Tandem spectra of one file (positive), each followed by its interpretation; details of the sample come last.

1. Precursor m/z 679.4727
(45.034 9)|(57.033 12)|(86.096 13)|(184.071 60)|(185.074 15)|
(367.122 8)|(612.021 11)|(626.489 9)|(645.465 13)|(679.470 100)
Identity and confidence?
Small ions: 86.096 C5H12N+, 57.033 C3H5O+, 45.034 C2H5O+. No confident formula. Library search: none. Eluted at 721 s.

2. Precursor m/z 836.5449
(86.096 10) <C5H12N+>|(100.094 4)|(151.115 4)|(184.073 37) <C5H15NO4P+>|(653.471 6)|
(679.466 5) <C39H68O7P+>|(777.464 10) <C43H70O10P+ (C3H9N lost)>|(801.568 5)|(802.524 4)|(836.544 100) <precursor>
What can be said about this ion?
Best ion formula, uncertain: C46H79NO10P+. Estimated probability 0.81. Eluted at 723 s.

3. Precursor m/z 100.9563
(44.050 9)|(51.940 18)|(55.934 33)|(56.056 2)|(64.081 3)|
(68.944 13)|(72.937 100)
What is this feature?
Likely inorganic or metal-containing ion. Estimated probability 0.80. Eluted at 723 s.

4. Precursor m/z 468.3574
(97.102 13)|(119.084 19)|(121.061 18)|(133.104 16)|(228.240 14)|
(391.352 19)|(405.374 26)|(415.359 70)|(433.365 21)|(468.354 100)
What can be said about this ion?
No confident formula. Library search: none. Eluted at 725 s.

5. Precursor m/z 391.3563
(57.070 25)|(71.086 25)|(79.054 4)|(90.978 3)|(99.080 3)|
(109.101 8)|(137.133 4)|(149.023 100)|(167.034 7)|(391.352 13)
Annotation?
Small ions: 109.101 C8H13+, 71.086 C5H11+, 57.070 C4H9+. No confident formula. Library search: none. Eluted at 726 s.

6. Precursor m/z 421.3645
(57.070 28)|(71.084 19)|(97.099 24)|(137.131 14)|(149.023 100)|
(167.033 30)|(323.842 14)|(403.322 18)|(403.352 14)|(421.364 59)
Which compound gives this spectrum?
Precursor loses H2O to 403.352. Small ions: 71.084 C5H11+, 57.070 C4H9+. No confident formula. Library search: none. Eluted at 727 s.

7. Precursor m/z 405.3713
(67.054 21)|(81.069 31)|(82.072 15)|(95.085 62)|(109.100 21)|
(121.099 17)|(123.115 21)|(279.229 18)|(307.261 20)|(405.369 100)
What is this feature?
Small ions: 95.085 C7H11+, 67.054 C5H7+. Ranked ion formulas (unconfirmed): C27H49O2+ 0.40. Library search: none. Eluted at 727 s.

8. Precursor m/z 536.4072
(69.070 3)|(86.097 5) <C5H12N+>|(104.106 100) <C5H14NO+>|(105.109 6)|(125.000 4) <C2H6O4P+>|
(184.071 3)|(237.178 3)|(281.053 4)|(392.943 3)|(536.407 89) <precursor>
What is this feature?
C28H59NO6P+; most likely C28H58NO6P as [M+H]+. No structure assigned. Likely class: Glycerophospholipids. Estimated probability 0.83. Eluted at 728 s.

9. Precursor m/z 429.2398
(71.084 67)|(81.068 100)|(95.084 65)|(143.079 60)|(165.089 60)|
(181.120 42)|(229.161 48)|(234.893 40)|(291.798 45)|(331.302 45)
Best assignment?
No confident formula. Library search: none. Eluted at 731 s.

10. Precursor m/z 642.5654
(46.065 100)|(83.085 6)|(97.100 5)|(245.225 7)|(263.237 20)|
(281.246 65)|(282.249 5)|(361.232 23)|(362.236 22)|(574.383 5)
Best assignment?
Ranked ion formulas (unconfirmed): C38H76NO6+ 0.58. Assuming C38H76NO6+: assigned ions: 281.246 C18H33O2+, 263.237 C18H31O+, 245.225 C18H29+, 97.100 C7H13+, 83.085 C6H11+. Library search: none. Eluted at 735 s.

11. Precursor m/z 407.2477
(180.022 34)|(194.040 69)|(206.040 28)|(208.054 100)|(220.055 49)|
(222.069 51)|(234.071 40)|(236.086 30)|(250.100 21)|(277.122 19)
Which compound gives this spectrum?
No confident formula. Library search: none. Eluted at 736 s.

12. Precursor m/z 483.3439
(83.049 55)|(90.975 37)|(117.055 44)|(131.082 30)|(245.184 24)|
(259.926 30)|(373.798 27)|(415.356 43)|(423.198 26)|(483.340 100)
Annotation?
Small ions: 117.055 C5H9O3+. No confident formula. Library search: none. Eluted at 737 s.

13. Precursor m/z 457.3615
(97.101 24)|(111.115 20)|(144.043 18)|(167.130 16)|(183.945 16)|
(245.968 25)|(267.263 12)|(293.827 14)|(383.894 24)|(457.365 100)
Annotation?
Small ions: 97.101 C7H13+. No confident formula. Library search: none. Eluted at 738 s.

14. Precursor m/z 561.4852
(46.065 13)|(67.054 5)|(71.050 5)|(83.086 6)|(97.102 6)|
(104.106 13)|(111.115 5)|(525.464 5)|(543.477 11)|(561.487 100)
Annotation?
Precursor loses 2 H2O to 525.464. Small ions: 104.106 C5H14NO+, 83.086 C6H11+, 71.050 C4H7O+, 67.054 C5H7+, 46.065 C2H8N+. Commonly read as 104.106 (choline), though other structures fit. No confident formula. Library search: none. Eluted at 738 s.

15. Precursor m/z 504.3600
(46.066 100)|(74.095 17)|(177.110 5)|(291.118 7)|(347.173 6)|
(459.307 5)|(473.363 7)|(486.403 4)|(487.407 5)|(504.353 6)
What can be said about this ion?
Small ions: 74.095 C4H12N+, 46.066 C2H8N+. No confident formula. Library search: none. Eluted at 740 s.

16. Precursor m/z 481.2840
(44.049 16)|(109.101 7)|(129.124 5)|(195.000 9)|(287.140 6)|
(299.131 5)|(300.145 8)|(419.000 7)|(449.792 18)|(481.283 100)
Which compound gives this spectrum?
Small ions: 109.101 C8H13+, 44.049 C2H6N+. No confident formula. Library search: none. Eluted at 741 s.

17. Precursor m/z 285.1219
(198.090 15) <C13H12NO+ (C3H5NO2 lost)>|(215.117 8) <C13H15N2O+ (C3H2O2 lost)>|(226.084 15) <C14H12NO2+ (C2H5NO lost)>|(228.088 38) <C13H12N2O2+•>|(242.104 9)|
(243.112 100) <C14H15N2O2+ (C2H2O lost)>|(244.117 4)|(256.112 4)|(257.127 7) <C15H17N2O2+ (CO lost)>|(285.122 6) <precursor>
Identity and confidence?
C16H17N2O3+; most likely C16H16N2O3 as [M+H]+. No structure assigned. Estimated probability 0.75. Eluted at 742 s.

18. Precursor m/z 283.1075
(212.097 9)|(213.102 16) <C13H13N2O+ (C3H2O2 lost)>|(226.073 17) <C13H10N2O2+•>|(227.082 20) <C13H11N2O2+ (C3H4O lost)>|(227.116 14) <C14H15N2O+ (C2O2 lost)>|
(240.087 25) <C14H12N2O2+•>|(241.096 100) <C14H13N2O2+ (C2H2O lost)>|(242.104 24) <C14H14N2O2+•>|(255.112 19) <C15H15N2O2+ (CO lost)>|(283.107 15) <precursor>
What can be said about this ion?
C16H15N2O3+; most likely C16H14N2O3 as [M+H]+. No structure assigned. A better scan would help confirm this. Estimated probability 0.78. Eluted at 743 s.

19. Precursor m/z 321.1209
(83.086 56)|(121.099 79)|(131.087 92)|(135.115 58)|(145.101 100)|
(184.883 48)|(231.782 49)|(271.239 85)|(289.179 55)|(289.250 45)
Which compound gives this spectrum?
Small ions: 145.101 C11H13+, 83.086 C6H11+. No confident formula. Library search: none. Eluted at 744 s.

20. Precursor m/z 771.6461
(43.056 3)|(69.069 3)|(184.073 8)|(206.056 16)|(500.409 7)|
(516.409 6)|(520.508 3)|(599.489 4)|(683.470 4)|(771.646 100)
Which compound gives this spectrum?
Small ions: 69.069 C5H9+. No confident formula. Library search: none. Eluted at 748 s.

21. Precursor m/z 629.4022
(104.107 4)|(109.065 3) <C7H9O+>|(123.114 3)|(184.075 2)|(199.020 49) <C6H8NaO6+>|
(447.176 2)|(453.370 22) <C29H50NaO2+>|(561.406 2)|(597.443 4)|(629.401 100) <precursor>
Which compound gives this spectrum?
Best ion formula, uncertain: C35H58NaO8+. Estimated probability 0.80. Eluted at 748 s.

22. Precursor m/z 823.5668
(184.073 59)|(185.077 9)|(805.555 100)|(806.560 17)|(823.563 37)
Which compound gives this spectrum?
A weak lead: PC 38:6;O, C46H80NO9P, [M+H]+. The selected precursor is its M+1 isotope peak. Estimated probability 0.57. Eluted at 749 s.

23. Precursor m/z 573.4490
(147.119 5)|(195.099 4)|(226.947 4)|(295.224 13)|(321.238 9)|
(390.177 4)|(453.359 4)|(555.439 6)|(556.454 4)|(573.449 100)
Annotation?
Precursor loses H2O to 555.439. Ranked ion formulas (unconfirmed): C31H61N2O7+ 0.66. The first would be C31H60N2O7 as [M+H]+. Assuming C31H61N2O7+: main product ions: 555.439 C31H59N2O6+, 453.359 C27H49O5+, 321.238 C15H33N2O5+, 295.224 C13H31N2O5+. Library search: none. Eluted at 750 s.

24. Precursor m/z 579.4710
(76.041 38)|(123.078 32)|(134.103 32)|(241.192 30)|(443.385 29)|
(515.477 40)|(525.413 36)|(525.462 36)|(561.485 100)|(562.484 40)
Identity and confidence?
No confident formula. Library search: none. Eluted at 752 s.

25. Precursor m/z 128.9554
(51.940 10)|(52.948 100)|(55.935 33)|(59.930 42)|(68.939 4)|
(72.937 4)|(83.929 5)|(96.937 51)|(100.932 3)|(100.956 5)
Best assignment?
Likely inorganic or metal-containing ion. Estimated probability 0.80. Eluted at 754 s.

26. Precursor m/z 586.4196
(104.107 93) <C5H14NO+>|(239.070 4)|(272.942 4)|(299.134 4)|(398.981 5)|
(518.316 15)|(527.347 60) <C27H53NaO6P+ (C3H9N lost)>|(528.350 9)|(533.731 4)|(586.417 100) <precursor>
What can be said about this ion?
Probably LPC O-22:1, C30H62NO6P, as [M+Na]+. Estimated probability 0.81. Eluted at 755 s.

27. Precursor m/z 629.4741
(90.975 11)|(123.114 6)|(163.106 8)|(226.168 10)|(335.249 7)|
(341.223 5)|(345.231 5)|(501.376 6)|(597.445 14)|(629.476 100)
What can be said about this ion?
Precursor loses CH4O to 597.445. Small ions: 163.106 C6H15N2O3+. No confident formula. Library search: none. Eluted at 756 s.

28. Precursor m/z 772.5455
(44.057 4)|(140.067 4)|(184.072 44) <C5H15NO4P+>|(354.267 3)|(390.273 3)|
(468.404 3) <C28H54NO4+>|(571.476 3)|(704.377 3)|(727.447 4)|(772.546 100) <precursor>
What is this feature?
Best ion formula, uncertain: C42H79NO9P+. Estimated probability 0.58. Eluted at 758 s.

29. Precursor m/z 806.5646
(74.095 7)|(184.073 87) <C5H15NO4P+>|(185.077 5)|(186.075 5) <C8H12NO4+>|(566.317 9)|
(738.137 6)|(747.485 5)|(788.554 52) <C46H79NO7P+ (H2O lost)>|(789.555 8)|(806.564 100) <precursor>
Best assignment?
Probably PC 38:6, C46H80NO8P, as [M+H]+. Estimated probability 0.87. Eluted at 758 s.

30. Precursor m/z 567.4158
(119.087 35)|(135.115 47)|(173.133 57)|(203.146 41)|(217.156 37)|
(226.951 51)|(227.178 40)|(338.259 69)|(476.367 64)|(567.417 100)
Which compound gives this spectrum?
Small ions: 173.133 C13H17+. No confident formula. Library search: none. Eluted at 760 s.

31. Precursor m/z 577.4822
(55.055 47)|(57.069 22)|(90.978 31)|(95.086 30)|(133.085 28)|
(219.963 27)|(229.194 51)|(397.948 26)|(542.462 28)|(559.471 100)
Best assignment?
Best ion formula, uncertain: C36H65O5+. Eluted at 760 s.

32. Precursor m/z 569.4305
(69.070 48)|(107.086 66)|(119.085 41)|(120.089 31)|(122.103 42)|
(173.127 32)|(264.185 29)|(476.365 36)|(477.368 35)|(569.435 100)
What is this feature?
Small ions: 119.085 C9H11+, 107.086 C8H11+, 69.070 C5H9+. No confident formula. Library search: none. Eluted at 761 s.

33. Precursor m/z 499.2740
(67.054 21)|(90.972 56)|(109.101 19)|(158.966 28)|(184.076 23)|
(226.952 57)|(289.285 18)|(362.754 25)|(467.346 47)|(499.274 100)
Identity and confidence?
Small ions: 109.101 C8H13+, 67.054 C5H7+. No confident formula. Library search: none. Eluted at 762 s.

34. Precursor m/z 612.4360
(46.067 6)|(57.071 7) <C4H9+>|(95.087 10)|(104.107 55) <C5H14NO+>|(194.102 7)|
(363.261 5)|(498.947 6)|(553.364 54) <C29H55NaO6P+ (C3H9N lost)>|(554.359 5) <C28H54NNaO6P+ (C4H10 lost)>|(612.436 100) <precursor>
Which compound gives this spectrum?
A weak lead: LPC O-24:2, C32H64NO6P, [M+Na]+. Another ion of the same compound would help confirm this. Estimated probability 0.67. Eluted at 764 s.

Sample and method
Source: Homo sapiens
Mass spectrometer: 6545 Q-TOF LC/MS
Method: reversed-phase LC
Dose: 5 uL injection
Data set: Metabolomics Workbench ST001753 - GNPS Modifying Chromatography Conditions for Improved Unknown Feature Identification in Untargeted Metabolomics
